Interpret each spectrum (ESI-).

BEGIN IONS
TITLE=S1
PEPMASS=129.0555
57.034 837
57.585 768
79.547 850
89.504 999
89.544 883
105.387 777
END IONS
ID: Composition C6H9O3-; not identified further. This scan alone may not settle the call. Some main peaks are unassigned, so the spectrum may be mixed. Retention 506 s. Energy setting: 35.

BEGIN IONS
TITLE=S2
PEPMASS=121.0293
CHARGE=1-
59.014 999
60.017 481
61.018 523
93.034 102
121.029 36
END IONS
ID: Ion C7H5O2-, likely [M-H]- of C7H6O2; structure open. Retention 507 s. Energy setting: 35.

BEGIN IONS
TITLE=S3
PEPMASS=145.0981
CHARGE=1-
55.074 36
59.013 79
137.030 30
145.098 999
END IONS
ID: Ion C6H13N2O2-, likely [M-H]- of C6H14N2O2; structure open. This scan alone may not settle the call. Retention 509 s. Energy setting: 35.
Peak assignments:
- 59.013: C2H3O2- (loss of C4H10N2)
- 145.098: C6H13N2O2- (precursor)

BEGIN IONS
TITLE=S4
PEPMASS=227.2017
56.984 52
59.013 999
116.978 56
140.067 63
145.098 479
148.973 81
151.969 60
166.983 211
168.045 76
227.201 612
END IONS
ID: Ion C14H27O2-, likely [M-H]- of C14H28O2; structure open. This scan alone may not settle the call. Retention 509 s. Energy setting: 35.
Possible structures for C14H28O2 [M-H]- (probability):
- Dodecyl acetate, CCCCCCCCCCCCOC(C)=O (0.13)
- none of these (0.87)
Peak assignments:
- 59.013: C2H3O2-
- 227.201: C14H27O2- (precursor)

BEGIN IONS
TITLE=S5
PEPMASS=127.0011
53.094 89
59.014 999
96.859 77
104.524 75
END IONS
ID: Tentative composition C3H4NaO4-. Another ion of the same compound would help confirm this. Retention 509 s. Energy setting: 35.
Peak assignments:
- 59.014: C2H3O2- (loss of CHNaO2)

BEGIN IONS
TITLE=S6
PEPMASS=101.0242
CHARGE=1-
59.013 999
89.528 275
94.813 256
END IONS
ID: Composition C4H5O3-; not identified further. This scan alone may not settle the call. Retention 509 s. Energy setting: 35.
Peak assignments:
- 59.013: C2H3O2- (loss of C2H2O)

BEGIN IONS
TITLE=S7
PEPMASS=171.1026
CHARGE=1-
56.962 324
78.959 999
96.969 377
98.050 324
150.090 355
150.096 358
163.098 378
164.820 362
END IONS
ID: Tentative composition C9H15O3-. This scan alone may not settle the call. Some main peaks are unassigned, so the spectrum may be mixed. The spectrum may be mixed. Retention 509 s. Energy setting: 35.

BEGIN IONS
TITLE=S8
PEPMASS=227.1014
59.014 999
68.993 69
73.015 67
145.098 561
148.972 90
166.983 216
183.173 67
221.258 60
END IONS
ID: Tentative composition C8H16N2NaO4-. Another ion of the same compound would help confirm this. The spectrum may be mixed. Retention 511 s. Energy setting: 35.
Peak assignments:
- 59.014: C2H3O2-
- 145.098: C6H13N2O2- (loss of C2H3NaO2)

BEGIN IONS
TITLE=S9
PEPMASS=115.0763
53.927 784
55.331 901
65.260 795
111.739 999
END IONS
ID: Composition C6H11O2-; not identified further. This scan alone may not settle the call. Some main peaks are unassigned, so the spectrum may be mixed. The spectrum may be mixed. Retention 511 s. Energy setting: 35.

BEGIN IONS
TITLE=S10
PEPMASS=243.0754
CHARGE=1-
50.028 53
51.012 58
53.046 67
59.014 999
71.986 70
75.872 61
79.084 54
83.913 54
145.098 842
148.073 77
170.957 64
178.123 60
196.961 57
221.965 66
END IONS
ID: Losses from the precursor: H3PO4 to 145.098. Ranked ion formulas (unconfirmed): C6H16N2O6P- (39% of fragment height). Retention 511 s. Energy setting: 35.

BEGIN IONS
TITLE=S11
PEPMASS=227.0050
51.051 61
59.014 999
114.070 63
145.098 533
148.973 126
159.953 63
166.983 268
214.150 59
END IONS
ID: No confident match or formula. The spectrum may be mixed. Retention 513 s. Energy setting: 35.

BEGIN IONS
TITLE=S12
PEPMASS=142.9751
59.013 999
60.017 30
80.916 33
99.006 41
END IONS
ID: Tentative composition C2H4ClO5-. Another ion of the same compound would help confirm this. The spectrum may be mixed. Retention 514 s. Energy setting: 35.

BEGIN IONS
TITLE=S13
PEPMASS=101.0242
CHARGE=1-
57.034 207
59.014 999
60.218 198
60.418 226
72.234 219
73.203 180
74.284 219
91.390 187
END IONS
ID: Composition C4H5O3-; not identified further. Some main peaks are unassigned, so the spectrum may be mixed. Retention 514 s. Energy setting: 35.

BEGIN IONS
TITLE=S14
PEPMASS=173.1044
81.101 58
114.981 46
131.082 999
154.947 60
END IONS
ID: Ion C6H13N4O2-, likely [M-H]- of C6H14N4O2; structure open. This scan alone may not settle the call. Retention 514 s. Energy setting: 35.
Possible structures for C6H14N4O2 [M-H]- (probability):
- Arginine, NC(N)=NCCCC(N)C(=O)O (0.14)
- none of these (0.86)
Peak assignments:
- 131.082: C5H11N2O2- (loss of CH2N2)

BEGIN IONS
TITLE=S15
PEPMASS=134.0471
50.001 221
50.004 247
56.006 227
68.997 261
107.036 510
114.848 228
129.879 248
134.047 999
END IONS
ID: Tentative composition C5H4N5-. Retention 514 s. Energy setting: 35.

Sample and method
Source: Vibrio cholerae
Acquired on: Thermo Fusion Orbitrap
Study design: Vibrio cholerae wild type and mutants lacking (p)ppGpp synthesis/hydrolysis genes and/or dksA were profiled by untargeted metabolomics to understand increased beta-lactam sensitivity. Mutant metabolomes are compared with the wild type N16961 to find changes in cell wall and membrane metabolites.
Method: hilic neg
Strain: N16961 background
Material: bacterial cells
Sample: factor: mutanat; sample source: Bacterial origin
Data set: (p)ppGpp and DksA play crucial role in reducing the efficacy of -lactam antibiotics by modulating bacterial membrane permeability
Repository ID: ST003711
